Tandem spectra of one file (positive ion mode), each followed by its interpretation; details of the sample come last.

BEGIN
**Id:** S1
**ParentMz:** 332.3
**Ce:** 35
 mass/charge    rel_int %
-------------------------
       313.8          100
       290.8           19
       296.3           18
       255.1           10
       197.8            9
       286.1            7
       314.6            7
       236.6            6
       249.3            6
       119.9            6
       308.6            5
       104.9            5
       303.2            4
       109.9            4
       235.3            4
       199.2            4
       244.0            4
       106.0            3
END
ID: Tentative composition C18H38NO4+. This spectrum alone may not be enough to confirm it. Eluted at 1033 s.

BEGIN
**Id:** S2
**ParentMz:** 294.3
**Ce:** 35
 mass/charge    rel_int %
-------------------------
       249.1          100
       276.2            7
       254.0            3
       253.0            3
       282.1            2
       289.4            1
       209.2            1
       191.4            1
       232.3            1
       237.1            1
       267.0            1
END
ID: Tentative composition C15H36NO4+. This spectrum alone may not be enough to confirm it. Eluted at 1029 s.

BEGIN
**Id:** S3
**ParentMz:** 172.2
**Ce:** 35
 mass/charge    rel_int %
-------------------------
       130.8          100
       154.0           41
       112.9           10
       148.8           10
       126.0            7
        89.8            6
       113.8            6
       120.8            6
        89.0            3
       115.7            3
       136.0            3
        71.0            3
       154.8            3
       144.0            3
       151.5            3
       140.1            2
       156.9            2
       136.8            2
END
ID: Tentative composition C10H22NO+. This spectrum alone may not be enough to confirm it. Eluted at 1034 s.

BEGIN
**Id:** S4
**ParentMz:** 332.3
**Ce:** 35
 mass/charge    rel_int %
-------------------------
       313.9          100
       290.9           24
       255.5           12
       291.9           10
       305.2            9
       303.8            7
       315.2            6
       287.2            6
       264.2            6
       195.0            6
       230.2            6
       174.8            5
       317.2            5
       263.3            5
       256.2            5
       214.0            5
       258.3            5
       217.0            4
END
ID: Tentative composition C18H38NO4+. This spectrum alone may not be enough to confirm it. Eluted at 1031 s.

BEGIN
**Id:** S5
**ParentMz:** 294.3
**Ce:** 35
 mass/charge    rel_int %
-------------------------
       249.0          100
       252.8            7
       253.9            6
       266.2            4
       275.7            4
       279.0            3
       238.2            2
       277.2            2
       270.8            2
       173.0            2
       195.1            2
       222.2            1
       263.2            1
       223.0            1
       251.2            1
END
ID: Tentative composition C15H36NO4+. This spectrum alone may not be enough to confirm it. Eluted at 1052 s.

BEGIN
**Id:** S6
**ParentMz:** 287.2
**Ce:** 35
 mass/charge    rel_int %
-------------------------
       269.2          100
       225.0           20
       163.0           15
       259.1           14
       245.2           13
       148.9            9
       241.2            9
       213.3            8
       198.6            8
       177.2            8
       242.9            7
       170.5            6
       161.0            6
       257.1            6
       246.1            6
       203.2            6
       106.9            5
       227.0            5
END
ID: Tentative composition C16H31O4+. This spectrum alone may not be enough to confirm it. Eluted at 1092 s.

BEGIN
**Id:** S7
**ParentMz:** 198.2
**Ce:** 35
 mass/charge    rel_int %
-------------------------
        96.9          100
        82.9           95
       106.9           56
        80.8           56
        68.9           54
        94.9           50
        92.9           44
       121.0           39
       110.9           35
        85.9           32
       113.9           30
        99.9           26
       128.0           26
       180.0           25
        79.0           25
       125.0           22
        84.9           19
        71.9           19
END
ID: Tentative composition C12H24NO+. This spectrum alone may not be enough to confirm it. Eluted at 1100 s.

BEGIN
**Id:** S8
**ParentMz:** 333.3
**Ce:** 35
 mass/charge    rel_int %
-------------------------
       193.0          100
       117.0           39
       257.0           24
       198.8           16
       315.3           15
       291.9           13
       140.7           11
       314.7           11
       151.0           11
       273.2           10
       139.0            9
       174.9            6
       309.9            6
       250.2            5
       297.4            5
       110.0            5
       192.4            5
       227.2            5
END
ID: Tentative composition C19H41O4+. This spectrum alone may not be enough to confirm it. Eluted at 1043 s.

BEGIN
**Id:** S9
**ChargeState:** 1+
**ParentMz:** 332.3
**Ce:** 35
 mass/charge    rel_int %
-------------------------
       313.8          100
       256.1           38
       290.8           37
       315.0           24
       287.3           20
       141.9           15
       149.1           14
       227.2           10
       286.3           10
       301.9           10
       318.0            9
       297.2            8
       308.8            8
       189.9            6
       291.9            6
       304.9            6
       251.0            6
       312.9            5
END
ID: Tentative composition C18H38NO4+. This spectrum alone may not be enough to confirm it. Eluted at 1081 s.

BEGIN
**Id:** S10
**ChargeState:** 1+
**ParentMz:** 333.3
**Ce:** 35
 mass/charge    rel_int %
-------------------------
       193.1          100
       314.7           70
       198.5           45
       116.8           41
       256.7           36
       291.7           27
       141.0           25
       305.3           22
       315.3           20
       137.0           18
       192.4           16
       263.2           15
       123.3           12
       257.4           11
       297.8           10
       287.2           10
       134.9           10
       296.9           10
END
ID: Tentative composition C19H41O4+. This spectrum alone may not be enough to confirm it. Eluted at 1095 s.

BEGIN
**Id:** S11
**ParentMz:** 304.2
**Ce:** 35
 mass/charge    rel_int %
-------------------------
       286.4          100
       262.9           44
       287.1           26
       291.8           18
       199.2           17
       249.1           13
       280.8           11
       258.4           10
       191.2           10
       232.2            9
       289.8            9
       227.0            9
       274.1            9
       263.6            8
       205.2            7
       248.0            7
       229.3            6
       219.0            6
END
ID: Tentative composition C16H34NO4+. This spectrum alone may not be enough to confirm it. Eluted at 1014 s.

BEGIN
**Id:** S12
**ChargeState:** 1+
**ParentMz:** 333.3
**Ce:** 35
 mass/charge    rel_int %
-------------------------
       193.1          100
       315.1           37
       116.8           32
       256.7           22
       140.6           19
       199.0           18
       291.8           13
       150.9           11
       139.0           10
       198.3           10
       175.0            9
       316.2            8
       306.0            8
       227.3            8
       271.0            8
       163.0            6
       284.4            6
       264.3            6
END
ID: Tentative composition C19H41O4+. This spectrum alone may not be enough to confirm it. Eluted at 1064 s.

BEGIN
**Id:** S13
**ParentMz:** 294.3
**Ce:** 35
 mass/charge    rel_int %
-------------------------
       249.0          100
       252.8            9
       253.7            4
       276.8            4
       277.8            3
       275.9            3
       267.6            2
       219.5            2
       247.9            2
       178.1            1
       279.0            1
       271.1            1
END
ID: Tentative composition C15H36NO4+. This spectrum alone may not be enough to confirm it. Eluted at 1055 s.

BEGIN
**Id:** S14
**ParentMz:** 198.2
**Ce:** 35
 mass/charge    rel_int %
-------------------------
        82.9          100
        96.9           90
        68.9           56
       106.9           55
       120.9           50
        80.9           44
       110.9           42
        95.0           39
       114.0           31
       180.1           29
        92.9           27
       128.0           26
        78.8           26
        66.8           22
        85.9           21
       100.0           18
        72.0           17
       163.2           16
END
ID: Tentative composition C12H24NO+. This spectrum alone may not be enough to confirm it. Eluted at 1044 s.

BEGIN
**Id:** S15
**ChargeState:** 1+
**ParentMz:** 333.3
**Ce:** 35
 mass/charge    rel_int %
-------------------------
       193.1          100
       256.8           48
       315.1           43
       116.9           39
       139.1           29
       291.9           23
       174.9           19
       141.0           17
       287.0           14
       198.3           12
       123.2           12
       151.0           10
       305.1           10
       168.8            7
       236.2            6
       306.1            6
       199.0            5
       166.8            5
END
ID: Tentative composition C19H41O4+. This spectrum alone may not be enough to confirm it. Eluted at 1067 s.

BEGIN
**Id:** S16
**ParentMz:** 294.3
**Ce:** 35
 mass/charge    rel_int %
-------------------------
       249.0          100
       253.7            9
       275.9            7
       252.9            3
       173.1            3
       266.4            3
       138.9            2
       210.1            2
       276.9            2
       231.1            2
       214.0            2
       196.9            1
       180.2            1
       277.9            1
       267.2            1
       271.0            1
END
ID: Tentative composition C15H36NO4+. This spectrum alone may not be enough to confirm it. Eluted at 1027 s.

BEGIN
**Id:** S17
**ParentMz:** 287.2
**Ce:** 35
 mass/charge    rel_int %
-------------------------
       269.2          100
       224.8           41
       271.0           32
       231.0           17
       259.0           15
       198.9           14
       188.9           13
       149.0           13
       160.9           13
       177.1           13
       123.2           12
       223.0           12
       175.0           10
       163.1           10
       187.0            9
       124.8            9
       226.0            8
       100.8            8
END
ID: Tentative composition C16H31O4+. This spectrum alone may not be enough to confirm it. Eluted at 1036 s.

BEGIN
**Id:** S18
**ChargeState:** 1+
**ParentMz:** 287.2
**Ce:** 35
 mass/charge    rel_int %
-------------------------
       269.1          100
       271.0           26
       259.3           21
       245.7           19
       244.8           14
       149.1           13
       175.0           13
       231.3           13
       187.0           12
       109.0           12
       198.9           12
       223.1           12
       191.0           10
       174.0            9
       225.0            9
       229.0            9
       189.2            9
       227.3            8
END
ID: Tentative composition C16H31O4+. This spectrum alone may not be enough to confirm it. Eluted at 1064 s.

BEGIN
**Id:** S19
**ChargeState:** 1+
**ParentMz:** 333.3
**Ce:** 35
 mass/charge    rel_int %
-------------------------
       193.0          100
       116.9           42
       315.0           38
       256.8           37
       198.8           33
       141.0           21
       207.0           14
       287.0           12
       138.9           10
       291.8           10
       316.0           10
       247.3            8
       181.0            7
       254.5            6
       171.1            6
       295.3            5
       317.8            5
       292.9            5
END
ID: Tentative composition C19H41O4+. This spectrum alone may not be enough to confirm it. Eluted at 1041 s.

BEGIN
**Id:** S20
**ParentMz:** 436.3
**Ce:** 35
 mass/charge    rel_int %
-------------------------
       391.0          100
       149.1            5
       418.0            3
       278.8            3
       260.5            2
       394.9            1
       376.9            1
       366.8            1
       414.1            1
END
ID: Tentative composition C26H46NO4+. This spectrum alone may not be enough to confirm it. Eluted at 1000 s.

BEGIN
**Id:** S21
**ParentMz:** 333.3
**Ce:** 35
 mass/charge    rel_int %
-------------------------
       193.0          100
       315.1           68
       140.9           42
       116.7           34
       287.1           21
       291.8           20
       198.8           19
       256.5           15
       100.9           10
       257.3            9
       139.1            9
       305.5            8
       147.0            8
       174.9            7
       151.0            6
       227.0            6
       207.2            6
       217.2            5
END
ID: Tentative composition C19H41O4+. This spectrum alone may not be enough to confirm it. Eluted at 1013 s.

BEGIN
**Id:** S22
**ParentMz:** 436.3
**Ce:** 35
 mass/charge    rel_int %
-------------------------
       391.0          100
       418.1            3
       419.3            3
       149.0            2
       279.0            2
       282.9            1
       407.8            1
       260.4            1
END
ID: Tentative composition C26H46NO4+. This spectrum alone may not be enough to confirm it. Eluted at 997 s.

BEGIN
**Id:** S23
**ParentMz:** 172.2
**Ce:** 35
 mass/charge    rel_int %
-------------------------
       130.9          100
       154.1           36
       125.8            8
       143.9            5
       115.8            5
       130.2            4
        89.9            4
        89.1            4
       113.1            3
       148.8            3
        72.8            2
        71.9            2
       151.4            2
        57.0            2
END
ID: Tentative composition C10H22NO+. This spectrum alone may not be enough to confirm it. Eluted at 1067 s.

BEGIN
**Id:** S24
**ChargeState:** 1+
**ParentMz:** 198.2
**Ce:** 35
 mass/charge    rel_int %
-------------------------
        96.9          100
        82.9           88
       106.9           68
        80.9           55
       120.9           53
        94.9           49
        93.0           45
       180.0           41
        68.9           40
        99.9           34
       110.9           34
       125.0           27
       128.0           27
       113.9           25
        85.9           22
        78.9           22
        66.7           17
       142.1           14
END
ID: Tentative composition C12H24NO+. This spectrum alone may not be enough to confirm it. Eluted at 1074 s.

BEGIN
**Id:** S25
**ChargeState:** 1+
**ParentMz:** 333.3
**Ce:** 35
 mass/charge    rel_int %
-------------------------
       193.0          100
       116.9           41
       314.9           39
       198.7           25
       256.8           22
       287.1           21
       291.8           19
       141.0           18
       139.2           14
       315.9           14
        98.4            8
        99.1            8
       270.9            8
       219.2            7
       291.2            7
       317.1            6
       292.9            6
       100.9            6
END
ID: Tentative composition C19H41O4+. This spectrum alone may not be enough to confirm it. Eluted at 1089 s.

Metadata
Instrument: LTQ-FT (Thermo Fisher Scientific)
Sample metadata: blank or medium control
Study: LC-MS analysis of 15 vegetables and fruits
